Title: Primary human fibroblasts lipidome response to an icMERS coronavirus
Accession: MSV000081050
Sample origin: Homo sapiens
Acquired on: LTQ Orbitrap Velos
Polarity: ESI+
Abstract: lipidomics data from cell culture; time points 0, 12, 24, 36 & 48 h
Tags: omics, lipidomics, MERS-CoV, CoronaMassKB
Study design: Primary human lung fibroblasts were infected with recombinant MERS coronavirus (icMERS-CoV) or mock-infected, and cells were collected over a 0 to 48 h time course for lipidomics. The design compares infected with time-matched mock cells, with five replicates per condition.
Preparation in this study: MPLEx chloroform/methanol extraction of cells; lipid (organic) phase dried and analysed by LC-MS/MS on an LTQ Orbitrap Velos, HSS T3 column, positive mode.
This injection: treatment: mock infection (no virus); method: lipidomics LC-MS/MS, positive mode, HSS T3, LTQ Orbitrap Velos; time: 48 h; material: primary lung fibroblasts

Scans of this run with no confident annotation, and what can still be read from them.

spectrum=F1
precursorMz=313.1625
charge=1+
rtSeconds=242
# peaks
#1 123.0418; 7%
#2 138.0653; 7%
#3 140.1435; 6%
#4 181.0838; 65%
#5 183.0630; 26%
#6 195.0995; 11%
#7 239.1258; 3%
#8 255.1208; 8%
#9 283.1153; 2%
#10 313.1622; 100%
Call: Ion C14H26NaO6+, likely [M+Na]+ of C14H26O6; structure open. Estimated probability 0.87.
Assigned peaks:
- m/z 123.0418 C5H8NaO2+
- m/z 181.0838 C8H14NaO3+
- m/z 183.0630 C7H12NaO4+
- m/z 195.0995 C9H16NaO3+
- m/z 239.1258 C11H20NaO4+
- m/z 255.1208 C11H20NaO5+
- m/z 313.1622 precursor

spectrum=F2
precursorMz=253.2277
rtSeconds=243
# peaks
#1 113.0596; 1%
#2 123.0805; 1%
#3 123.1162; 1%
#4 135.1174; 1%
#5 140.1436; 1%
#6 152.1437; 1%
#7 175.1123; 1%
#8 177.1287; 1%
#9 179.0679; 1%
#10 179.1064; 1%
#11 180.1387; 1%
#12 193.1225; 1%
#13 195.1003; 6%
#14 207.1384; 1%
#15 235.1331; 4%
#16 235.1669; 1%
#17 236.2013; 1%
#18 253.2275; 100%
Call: Low-mass fragments fit 152.1437 C10H18N+, 140.1436 C9H18N+, 135.1174 C10H15+, 123.1162 C9H15+, 123.0805 C8H11O+.

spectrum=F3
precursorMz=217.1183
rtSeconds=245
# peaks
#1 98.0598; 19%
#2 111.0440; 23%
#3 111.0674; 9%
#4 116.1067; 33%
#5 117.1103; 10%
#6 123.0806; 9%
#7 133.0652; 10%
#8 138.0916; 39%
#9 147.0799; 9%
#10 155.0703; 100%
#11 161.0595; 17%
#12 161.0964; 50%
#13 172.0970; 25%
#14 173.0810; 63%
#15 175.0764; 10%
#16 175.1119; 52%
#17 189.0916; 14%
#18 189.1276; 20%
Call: Losses from the precursor: CH3NO to 172.0970. Low-mass fragments fit 172.0970 C8H14NO3+, 155.0703 C8H11O3+, 138.0916 C8H12NO+, 123.0806 C8H11O+, 111.0440 C6H7O2+.

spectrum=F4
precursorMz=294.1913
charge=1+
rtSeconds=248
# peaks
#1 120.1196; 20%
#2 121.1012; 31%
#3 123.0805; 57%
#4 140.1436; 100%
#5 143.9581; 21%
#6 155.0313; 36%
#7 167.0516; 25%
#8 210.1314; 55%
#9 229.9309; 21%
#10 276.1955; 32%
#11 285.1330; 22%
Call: Low-mass fragments fit 140.1436 C9H18N+.

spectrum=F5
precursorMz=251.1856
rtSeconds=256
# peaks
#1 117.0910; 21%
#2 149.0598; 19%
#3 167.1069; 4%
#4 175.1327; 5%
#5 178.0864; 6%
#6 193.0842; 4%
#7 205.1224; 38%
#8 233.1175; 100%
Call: Ion formula probably C12H27O5+. Some main peaks are unassigned, so the spectrum may be mixed.

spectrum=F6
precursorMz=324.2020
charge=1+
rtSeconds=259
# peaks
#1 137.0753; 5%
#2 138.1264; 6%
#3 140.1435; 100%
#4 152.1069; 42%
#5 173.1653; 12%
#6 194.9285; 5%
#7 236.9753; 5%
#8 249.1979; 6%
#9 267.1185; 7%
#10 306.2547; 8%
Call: Low-mass fragments fit 173.1653 C9H21N2O+, 140.1435 C9H18N+. Formula candidates: C14H30NO7+ (44% of fragment height).

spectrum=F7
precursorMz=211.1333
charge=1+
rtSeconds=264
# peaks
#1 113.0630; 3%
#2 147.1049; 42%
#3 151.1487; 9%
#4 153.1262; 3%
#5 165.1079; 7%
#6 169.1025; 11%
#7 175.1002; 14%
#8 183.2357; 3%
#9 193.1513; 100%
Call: The ion is C12H19O3+. A better scan would help confirm this. Some main peaks are unassigned, so the spectrum may be mixed.

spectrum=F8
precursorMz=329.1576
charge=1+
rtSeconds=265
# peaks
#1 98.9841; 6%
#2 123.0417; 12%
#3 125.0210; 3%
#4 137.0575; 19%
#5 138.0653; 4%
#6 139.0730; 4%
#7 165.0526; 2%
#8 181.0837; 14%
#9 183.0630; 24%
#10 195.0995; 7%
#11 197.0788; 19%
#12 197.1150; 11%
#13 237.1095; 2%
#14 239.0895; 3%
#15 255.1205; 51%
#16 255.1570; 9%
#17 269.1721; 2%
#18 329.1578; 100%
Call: Losses from the precursor: C2H2O3 to 255.1570, C5H8O4 to 197.1150.

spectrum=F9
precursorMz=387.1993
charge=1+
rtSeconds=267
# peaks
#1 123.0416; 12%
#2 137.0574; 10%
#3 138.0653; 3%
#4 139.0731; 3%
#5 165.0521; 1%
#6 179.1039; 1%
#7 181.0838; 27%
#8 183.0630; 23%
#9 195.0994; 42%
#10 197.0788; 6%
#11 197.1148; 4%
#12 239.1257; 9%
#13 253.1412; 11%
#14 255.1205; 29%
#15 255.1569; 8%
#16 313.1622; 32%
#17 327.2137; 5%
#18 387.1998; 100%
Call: Ion C17H32NaO8+, likely [M+Na]+ of C17H32O8; structure open. Estimated probability 0.86.
Assigned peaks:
- m/z 123.0416 C5H8NaO2+
- m/z 137.0574 C6H10NaO2+
- m/z 139.0731 C6H12NaO2+
- m/z 181.0838 C8H14NaO3+
- m/z 183.0630 C7H12NaO4+
- m/z 195.0994 C9H16NaO3+
- m/z 197.0788 C8H14NaO4+
- m/z 197.1148 C9H18NaO3+
- m/z 239.1257 C11H20NaO4+
- m/z 253.1412 C12H22NaO4+
- m/z 255.1205 C11H20NaO5+
- m/z 255.1569 C12H24NaO4+
- m/z 313.1622 C14H26NaO6+
- m/z 387.1998 precursor

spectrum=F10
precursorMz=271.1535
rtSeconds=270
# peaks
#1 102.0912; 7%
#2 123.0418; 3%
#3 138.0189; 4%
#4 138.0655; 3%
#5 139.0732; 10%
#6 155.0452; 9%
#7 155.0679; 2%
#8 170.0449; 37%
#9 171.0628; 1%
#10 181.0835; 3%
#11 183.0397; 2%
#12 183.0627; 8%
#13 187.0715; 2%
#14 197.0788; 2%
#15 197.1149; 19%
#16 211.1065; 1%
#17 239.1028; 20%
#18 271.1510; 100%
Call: Low-mass fragments fit 138.0655 C6H8N3O+.

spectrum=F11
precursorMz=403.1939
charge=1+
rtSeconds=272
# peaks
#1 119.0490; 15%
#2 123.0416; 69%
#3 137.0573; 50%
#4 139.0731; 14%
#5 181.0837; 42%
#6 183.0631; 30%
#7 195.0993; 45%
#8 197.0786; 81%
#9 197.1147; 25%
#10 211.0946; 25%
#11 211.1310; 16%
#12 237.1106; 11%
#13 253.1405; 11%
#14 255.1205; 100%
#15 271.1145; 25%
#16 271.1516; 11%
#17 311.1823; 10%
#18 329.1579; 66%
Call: Losses from the precursor: C5H8O4 to 271.1516. Formula candidates: C17H32NaO9+ (97% of fragment height).

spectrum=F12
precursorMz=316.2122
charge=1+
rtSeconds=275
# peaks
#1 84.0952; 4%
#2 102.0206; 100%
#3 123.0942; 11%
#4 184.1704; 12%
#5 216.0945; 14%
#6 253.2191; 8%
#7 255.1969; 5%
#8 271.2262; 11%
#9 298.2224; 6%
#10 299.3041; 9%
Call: The ion is C16H30NO5+. A better scan would help confirm this. Some main peaks are unassigned, so the spectrum may be mixed.

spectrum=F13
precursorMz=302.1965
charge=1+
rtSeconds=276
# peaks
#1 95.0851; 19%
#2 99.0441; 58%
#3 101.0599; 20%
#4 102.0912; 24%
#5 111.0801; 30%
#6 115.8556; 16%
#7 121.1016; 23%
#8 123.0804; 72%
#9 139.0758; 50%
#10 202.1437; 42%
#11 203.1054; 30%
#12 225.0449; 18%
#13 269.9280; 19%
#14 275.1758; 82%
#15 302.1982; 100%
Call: Ion formula probably C15H28NO5+. A better scan would help confirm this. Estimated probability 0.86.
Assigned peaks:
- m/z 95.0851 C7H11+
- m/z 99.0441 C5H7O2+
- m/z 101.0599 C5H9O2+
- m/z 102.0912 C5H12NO+
- m/z 111.0801 C7H11O+
- m/z 121.1016 C9H13+
- m/z 123.0804 C8H11O+
- m/z 139.0758 C8H11O2+
- m/z 202.1437 C10H20NO3+
- m/z 302.1982 precursor

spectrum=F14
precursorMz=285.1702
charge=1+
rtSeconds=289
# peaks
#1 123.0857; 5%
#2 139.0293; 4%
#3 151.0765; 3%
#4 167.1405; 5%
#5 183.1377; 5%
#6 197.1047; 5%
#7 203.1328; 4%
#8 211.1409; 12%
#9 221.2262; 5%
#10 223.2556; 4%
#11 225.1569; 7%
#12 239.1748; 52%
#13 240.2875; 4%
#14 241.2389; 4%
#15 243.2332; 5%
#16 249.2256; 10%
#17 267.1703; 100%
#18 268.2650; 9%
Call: Ion formula probably C15H25O5+. A better scan would help confirm this. Some main peaks are unassigned, so the spectrum may be mixed.

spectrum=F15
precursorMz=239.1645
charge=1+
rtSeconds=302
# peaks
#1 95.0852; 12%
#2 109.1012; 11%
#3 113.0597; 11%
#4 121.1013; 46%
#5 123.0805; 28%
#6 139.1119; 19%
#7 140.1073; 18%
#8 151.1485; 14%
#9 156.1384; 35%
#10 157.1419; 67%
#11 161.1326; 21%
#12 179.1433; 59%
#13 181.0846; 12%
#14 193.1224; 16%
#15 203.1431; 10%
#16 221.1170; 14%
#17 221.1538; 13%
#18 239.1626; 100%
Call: Losses from the precursor: H2O to 221.1538, 2 H2O to 203.1431, C2H6O to 193.1224, C2H4O2 to 179.1433. Low-mass fragments fit 161.1326 C12H17+, 151.1485 C11H19+, 139.1119 C9H15O+, 123.0805 C8H11O+, 121.1013 C9H13+, 113.0597 C6H9O2+, 109.1012 C8H13+, 95.0852 C7H11+.

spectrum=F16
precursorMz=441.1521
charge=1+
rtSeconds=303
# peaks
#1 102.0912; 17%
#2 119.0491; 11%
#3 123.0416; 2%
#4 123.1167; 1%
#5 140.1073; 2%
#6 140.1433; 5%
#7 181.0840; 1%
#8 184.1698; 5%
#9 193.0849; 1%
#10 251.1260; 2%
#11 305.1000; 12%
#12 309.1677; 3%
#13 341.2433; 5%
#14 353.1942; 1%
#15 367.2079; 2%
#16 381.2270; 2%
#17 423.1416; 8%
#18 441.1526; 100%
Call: Ion formula probably C22H26NaO8+.

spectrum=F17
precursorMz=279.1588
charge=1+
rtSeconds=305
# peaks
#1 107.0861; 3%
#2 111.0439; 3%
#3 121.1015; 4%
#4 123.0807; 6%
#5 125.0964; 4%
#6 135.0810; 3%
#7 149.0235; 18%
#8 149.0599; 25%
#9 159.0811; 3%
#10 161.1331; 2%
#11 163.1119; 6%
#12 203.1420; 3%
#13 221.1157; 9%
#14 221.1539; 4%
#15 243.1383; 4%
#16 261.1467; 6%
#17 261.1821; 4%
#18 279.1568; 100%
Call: Losses from the precursor: 2 H2O to 243.1383. Low-mass fragments fit 163.1119 C11H15O+, 161.1331 C12H17+, 135.0810 C9H11O+, 125.0964 C8H13O+, 123.0807 C8H11O+, 121.1015 C9H13+, 107.0861 C8H11+.

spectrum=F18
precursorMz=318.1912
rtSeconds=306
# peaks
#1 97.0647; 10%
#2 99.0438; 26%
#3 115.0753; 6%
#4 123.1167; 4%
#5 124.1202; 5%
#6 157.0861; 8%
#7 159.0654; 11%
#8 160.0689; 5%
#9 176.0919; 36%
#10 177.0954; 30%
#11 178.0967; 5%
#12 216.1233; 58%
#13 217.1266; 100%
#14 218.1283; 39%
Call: The ion is C15H28NO6+. A better scan would help confirm this.

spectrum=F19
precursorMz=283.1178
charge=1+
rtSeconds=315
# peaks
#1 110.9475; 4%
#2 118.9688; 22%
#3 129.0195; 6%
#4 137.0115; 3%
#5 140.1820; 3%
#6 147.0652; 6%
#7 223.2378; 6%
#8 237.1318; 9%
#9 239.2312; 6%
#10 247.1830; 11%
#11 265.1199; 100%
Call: The ion is C14H19O6+. A better scan would help confirm this. Some main peaks are unassigned, so the spectrum may be mixed.

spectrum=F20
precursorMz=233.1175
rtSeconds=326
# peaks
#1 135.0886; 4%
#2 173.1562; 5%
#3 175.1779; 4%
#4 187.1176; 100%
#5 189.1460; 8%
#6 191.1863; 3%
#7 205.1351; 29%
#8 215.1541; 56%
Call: The ion is C14H17O3+. A better scan would help confirm this. Some main peaks are unassigned, so the spectrum may be mixed.

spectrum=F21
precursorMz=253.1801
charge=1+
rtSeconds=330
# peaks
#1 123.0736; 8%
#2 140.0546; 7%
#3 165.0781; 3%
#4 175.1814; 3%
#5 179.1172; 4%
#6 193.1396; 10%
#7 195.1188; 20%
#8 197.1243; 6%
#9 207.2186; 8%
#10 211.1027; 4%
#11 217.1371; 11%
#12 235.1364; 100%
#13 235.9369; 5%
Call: The ion is C15H25O3+. A better scan would help confirm this. Some main peaks are unassigned, so the spectrum may be mixed.

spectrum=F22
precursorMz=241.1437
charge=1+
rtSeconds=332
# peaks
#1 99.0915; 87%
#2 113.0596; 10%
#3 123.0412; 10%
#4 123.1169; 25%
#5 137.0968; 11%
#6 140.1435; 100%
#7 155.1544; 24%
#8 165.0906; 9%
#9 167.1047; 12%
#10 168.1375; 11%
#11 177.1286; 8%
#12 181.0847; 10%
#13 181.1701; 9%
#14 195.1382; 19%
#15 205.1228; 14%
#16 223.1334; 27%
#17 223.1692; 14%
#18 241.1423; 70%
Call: Ion C13H21O4+, likely [M+H]+ of C13H20O4; structure open.

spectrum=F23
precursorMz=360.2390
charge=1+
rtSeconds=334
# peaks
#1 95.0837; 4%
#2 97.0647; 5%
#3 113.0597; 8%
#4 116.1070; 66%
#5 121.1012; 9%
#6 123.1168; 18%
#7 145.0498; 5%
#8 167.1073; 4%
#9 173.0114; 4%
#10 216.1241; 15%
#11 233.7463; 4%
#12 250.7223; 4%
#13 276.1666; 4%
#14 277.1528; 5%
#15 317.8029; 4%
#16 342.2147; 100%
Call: Low-mass fragments fit 123.1168 C9H15+, 121.1012 C9H13+, 116.1070 C6H14NO+, 113.0597 C6H9O2+.

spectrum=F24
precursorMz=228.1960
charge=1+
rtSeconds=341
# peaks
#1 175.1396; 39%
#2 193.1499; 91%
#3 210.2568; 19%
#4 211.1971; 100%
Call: The ion is C13H26NO2+. A better scan would help confirm this. Some main peaks are unassigned, so the spectrum may be mixed.

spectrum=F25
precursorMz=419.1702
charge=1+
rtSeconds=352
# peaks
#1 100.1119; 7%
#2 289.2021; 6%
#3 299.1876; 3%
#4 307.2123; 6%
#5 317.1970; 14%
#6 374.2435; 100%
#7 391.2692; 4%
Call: Ion formula probably C22H27O8+. This ion alone may not settle the call. Some main peaks are unassigned, so the spectrum may be mixed.
